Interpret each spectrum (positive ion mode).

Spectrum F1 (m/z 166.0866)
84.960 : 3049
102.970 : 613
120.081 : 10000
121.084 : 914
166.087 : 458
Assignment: Likely Phenylalanine, NC(Cc1ccccc1)C(=O)O (C9H11NO2, [M+H]+). RT 2.6 min.
Peak formulas, by exact mass: 166.087 = C9H12NO2+ (precursor); 120.081 = C8H10N+ phenylalanine immonium
Chance of each structure for C9H11NO2 [M+H]+: Phenylalanine, NC(Cc1ccccc1)C(=O)O, p=0.83; not listed, p=0.17

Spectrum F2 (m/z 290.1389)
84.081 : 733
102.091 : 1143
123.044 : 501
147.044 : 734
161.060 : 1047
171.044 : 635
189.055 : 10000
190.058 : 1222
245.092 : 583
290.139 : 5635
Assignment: [M+H]+ of C16H19NO4; best candidate, uncertain: O=C(C=CC=Cc1ccc(O)c(O)c1)N1CCC(O)CC1. RT 2.8 min.
Peak formulas, by exact mass: 290.139 = C16H20NO4+ (precursor); 189.055 = C11H9O3+; 171.044 = C11H7O2+; 161.060 = C10H9O2+; 147.044 = C9H7O2+; 123.044 = C7H7O2+; 102.091 = C5H12NO+; 84.081 = C5H10N+
Chance of each structure for C16H19NO4 [M+H]+: O=C(C=CC=Cc1ccc(O)c(O)c1)N1CCC(O)CC1, p=0.64; not listed, p=0.36

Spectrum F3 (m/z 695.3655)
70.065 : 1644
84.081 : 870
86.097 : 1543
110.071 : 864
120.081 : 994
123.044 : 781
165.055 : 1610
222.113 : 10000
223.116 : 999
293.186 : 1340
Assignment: Tentatively NCCCN(CCCCN(CCCNC(=O)CCc1ccc(O)c(O)c1)C(=O)CCc1ccc(O)c(O)c1)C(=O)CCc1ccc(O)c(O)c1 or a related isomer (C37H50N4O9, [M+H]+). RT 2.7 min.
Peak formulas, by exact mass: 293.186 = C16H25N2O3+; 222.113 = C12H16NO3+; 165.055 = C9H9O3+; 123.044 = C7H7O2+; 120.081 = C8H10N+; 110.071 = C5H8N3+; 86.097 = C5H12N+; 84.081 = C5H10N+; 70.065 = C4H8N+
Chance of each structure for C37H50N4O9 [M+H]+: NCCCN(CCCCN(CCCNC(=O)CCc1ccc(O)c(O)c1)C(=O)CCc1ccc(O)c(O)c1)C(=O)CCc1ccc(O)c(O)c1, p=0.21; O=C(CCc1ccc(O)c(O)c1)NCCCNCCCCN(CCCNC(=O)CCc1ccc(O)c(O)c1)C(=O)CCc1ccc(O)c(O)c1 (in silico), p=0.12; NCCCNCCCCNCCC(C(=O)CCc1ccc(O)c(O)c1)N(C(=O)CCc1ccc(O)c(O)c1)C(=O)CCc1ccc(O)c(O)c1, p=0.04; not listed, p=0.63

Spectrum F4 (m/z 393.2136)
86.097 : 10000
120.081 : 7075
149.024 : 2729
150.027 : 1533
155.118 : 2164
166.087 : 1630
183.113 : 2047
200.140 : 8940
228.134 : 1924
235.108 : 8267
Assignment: Tentatively Leu-Asn-Phe, CC(C)CC(N)C(=O)NC(CC(N)=O)C(=O)NC(Cc1ccccc1)C(=O)O or a related isomer (C19H28N4O5, [M+H]+). RT 2.8 min.
Peak formulas, by exact mass: 235.108 = C12H15N2O3+; 228.134 = C10H18N3O3+; 200.140 = C9H18N3O2+; 183.113 = C9H15N2O2+; 166.087 = C9H12NO2+; 155.118 = C8H15N2O+; 149.024 = C8H5O3+; 120.081 = C8H10N+; 86.097 = C5H12N+

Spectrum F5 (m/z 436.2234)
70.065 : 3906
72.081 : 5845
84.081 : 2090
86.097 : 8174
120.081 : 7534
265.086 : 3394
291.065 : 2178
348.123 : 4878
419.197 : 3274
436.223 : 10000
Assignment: Ion C25H30N3O4+, likely [M+H]+ of C25H29N3O4; structure open. A better scan would help confirm this. RT 2.6 min.
Peak formulas, by exact mass: 436.223 = C25H30N3O4+ (precursor); 419.197 = C25H27N2O4+ (NH3 lost); 348.123 = C21H18NO4+ (C4H12N2 lost); 291.065 = C18H11O4+; 265.086 = C17H13O3+; 120.081 = C8H10N+; 86.097 = C5H12N+; 84.081 = C5H10N+; 72.081 = C4H10N+; 70.065 = C4H8N+
Chance of each structure for C25H29N3O4 [M+H]+: Cadabicine, O=C1C=Cc2ccc(O)c(c2)Oc2ccc(cc2)C=CC(=O)NCCCNCCCCN1, p=0.23; O=C1C=Cc2ccc(cc2)Oc2cc(ccc2O)C=CC(=O)NCCCNCCCCN1 (in silico), p=0.05; not listed, p=0.72

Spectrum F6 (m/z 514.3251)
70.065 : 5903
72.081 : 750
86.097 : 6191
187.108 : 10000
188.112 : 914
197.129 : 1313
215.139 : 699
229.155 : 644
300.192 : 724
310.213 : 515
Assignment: Tentative composition C24H44N5O7+. RT 2.7 min.
Peak formulas, by exact mass: 310.213 = C16H28N3O3+; 300.192 = C14H26N3O4+; 229.155 = C11H21N2O3+; 215.139 = C10H19N2O3+; 197.129 = C10H17N2O2+; 187.108 = C8H15N2O3+; 86.097 = C5H12N+; 72.081 = C4H10N+; 70.065 = C4H8N+

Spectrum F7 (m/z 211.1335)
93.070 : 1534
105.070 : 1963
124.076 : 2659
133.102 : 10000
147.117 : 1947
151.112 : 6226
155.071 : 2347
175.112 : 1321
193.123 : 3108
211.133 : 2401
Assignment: Mass differences fit H2O to 193.123, C4H8 to 155.071, C2H4O2 to 151.112, CH2O2 + H2O to 147.117. Small ions: 155.071 C8H11O3+, 151.112 C10H15O+, 147.117 C11H15+, 133.102 C10H13+, 105.070 C8H9+, 93.070 C7H9+. No formula scored well. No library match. RT 2.6 min.

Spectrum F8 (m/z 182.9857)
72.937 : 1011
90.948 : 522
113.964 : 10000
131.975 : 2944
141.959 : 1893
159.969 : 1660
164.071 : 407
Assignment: Likely inorganic or metal-containing ion. RT 2.7 min.

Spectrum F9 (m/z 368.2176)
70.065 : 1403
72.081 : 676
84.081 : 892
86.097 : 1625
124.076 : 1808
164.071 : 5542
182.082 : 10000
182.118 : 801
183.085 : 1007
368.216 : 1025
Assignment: Tentative composition C18H30N3O5+. Another ion of the same compound would help confirm this. RT 2.7 min.
Peak formulas, by exact mass: 368.216 = C18H30N3O5+ (precursor); 182.118 = C10H16NO2+; 182.082 = C9H12NO3+; 164.071 = C9H10NO2+; 124.076 = C7H10NO+; 86.097 = C5H12N+; 84.081 = C5H10N+; 72.081 = C4H10N+; 70.065 = C4H8N+

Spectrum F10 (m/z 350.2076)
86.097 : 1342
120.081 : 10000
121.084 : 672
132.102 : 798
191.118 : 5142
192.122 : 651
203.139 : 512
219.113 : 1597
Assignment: Tentatively Ala-Phe-Ile, CCC(C)C(NC(=O)C(Cc1ccccc1)NC(=O)C(C)N)C(=O)O or a related isomer (C18H27N3O4, [M+H]+). RT 2.8 min.
Peak formulas, by exact mass: 219.113 = C12H15N2O2+; 203.139 = C9H19N2O3+; 191.118 = C11H15N2O+; 132.102 = C6H14NO2+; 120.081 = C8H10N+; 86.097 = C5H12N+
Chance of each structure for C18H27N3O4 [M+H]+: Ala-Phe-Leu, CC(C)CC(NC(=O)C(Cc1ccccc1)NC(=O)C(C)N)C(=O)O, p=0.16; Ala-Phe-Ile, CCC(C)C(NC(=O)C(Cc1ccccc1)NC(=O)C(C)N)C(=O)O, p=0.12; not listed, p=0.72

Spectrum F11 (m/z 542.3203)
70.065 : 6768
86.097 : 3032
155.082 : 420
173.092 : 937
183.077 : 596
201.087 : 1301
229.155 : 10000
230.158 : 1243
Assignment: Tentative composition C25H44N5O8+. RT 2.8 min.
Peak formulas, by exact mass: 229.155 = C11H21N2O3+; 201.087 = C8H13N2O4+; 183.077 = C8H11N2O3+; 173.092 = C7H13N2O3+; 155.082 = C7H11N2O2+; 86.097 = C5H12N+; 70.065 = C4H8N+

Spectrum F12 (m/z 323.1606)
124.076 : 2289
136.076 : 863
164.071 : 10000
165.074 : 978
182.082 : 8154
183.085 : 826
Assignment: Tentative composition C16H23N2O5+. RT 2.7 min.
Peak formulas, by exact mass: 182.082 = C9H12NO3+; 164.071 = C9H10NO2+; 136.076 = C8H10NO+; 124.076 = C7H10NO+

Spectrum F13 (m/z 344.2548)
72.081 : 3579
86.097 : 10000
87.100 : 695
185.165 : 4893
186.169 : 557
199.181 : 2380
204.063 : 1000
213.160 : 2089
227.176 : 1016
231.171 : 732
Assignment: Tentatively Val-Leu-Ile, CCC(C)C(NC(=O)C(CC(C)C)NC(=O)C(N)C(C)C)C(=O)O or a related isomer (C17H33N3O4, [M+H]+). RT 2.7 min.
Peak formulas, by exact mass: 231.171 = C11H23N2O3+; 227.176 = C12H23N2O2+; 213.160 = C11H21N2O2+; 199.181 = C11H23N2O+; 185.165 = C10H21N2O+; 86.097 = C5H12N+; 72.081 = C4H10N+
Chance of each structure for C17H33N3O4 [M+H]+: Val-Ile-Ile, CCC(C)C(NC(=O)C(NC(=O)C(N)C(C)C)C(C)CC)C(=O)O, p=0.06; Val-Ile-Leu, CCC(C)C(NC(=O)C(N)C(C)C)C(=O)NC(CC(C)C)C(=O)O, p=0.04; Val-Leu-Ile, CCC(C)C(NC(=O)C(CC(C)C)NC(=O)C(N)C(C)C)C(=O)O, p=0.03; not listed, p=0.87

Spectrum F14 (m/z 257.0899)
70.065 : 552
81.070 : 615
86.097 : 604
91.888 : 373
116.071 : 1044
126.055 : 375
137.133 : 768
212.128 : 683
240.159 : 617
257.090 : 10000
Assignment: Mass differences fit C2H8NO4P to 116.071. Small ions: 126.055 C6H8NO2+, 116.071 C5H10NO2+, 86.097 C5H12N+, 81.070 C6H9+, 70.065 C4H8N+. Possible markers: 86.097 (leucine or isoleucine immonium), 70.065 (proline immonium). No formula scored well. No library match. RT 2.8 min.

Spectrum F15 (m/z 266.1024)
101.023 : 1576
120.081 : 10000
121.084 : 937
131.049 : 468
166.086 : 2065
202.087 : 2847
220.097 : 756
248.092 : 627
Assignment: Likely N-succinyl-phenylalanine, O=C(O)CCC(=O)NC(Cc1ccccc1)C(=O)O (C13H15NO5, [M+H]+). Likely class: Carboxylic acids and derivatives. RT 2.7 min.
Peak formulas, by exact mass: 248.092 = C13H14NO4+ (H2O lost); 220.097 = C12H14NO3+ (CH2O2 lost); 202.087 = C12H12NO2+ (CH2O2 + H2O lost); 166.086 = C9H12NO2+ (piece *NC(Cc1ccccc1)C(=O)O); 131.049 = C9H7O+; 120.081 = C8H10N+ phenylalanine immonium; 101.023 = C4H5O3+ (piece *C(=O)CCC(=O)O)
Chance of each structure for C13H15NO5 [M+H]+: N-succinyl-phenylalanine, O=C(O)CCC(=O)NC(Cc1ccccc1)C(=O)O, p=0.74; not listed, p=0.26

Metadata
Species: Homo sapiens
Instrument: Q Exactive
Preparation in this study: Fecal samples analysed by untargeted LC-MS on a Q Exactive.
Clinical group: inflammatory bowel disease
Material: feces
Project: IBD Stool Samples Metabolomics
